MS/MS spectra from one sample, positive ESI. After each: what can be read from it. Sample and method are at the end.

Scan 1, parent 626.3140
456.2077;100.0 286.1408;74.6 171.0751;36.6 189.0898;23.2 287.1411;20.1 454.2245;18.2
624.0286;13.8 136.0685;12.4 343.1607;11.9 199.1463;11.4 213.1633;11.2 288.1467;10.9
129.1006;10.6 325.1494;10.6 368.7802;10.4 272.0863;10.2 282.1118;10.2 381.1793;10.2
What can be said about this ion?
Ion formula probably C27H44N7O10+. The call may need more than this one scan. RT 2.9 min.
Peak assignments: 189.0898 = C12H13O2+; 199.1463 = C15H19+; 213.1633 = C16H21+; 272.0863 = C10H14N3O6+; 282.1118 = C17H16NO3+; 381.1793 = C19H27NO7+•
Candidates for C27H43N7O10 [M+H]+, with the chance of each: CC(C)C(N)C(=O)NCC(=O)N1CCCC1C(=O)N1CC(O)CC1C(=O)NCC(=O)N1CCCC1C(=O)NC(CO)C(=O)O (in silico) (0.10); something else (0.90)

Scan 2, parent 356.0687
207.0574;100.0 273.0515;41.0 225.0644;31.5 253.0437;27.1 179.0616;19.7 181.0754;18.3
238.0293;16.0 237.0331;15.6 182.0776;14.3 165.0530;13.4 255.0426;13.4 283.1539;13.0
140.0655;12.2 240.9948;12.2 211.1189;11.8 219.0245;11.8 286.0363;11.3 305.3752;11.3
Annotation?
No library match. No confident formula. RT 4.8 min.

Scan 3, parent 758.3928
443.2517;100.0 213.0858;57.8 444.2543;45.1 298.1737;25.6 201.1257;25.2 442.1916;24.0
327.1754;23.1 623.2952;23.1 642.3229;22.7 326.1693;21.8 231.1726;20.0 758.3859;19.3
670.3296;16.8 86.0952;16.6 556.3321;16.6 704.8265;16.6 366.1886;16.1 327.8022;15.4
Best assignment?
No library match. No confident formula. Small ions: 86.0952 C5H12N+. Often a marker: 86.0952 (leucine or isoleucine immonium); isomers are possible. RT 3.9 min.

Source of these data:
Source: Pseudomonas aeruginosa
MS platform: maXis
Treatment: bicarbonate
Strain: PACF08
Title: Bicarbonate and Pseudomonas 3D
Tags: 3D Microbial culture
Repository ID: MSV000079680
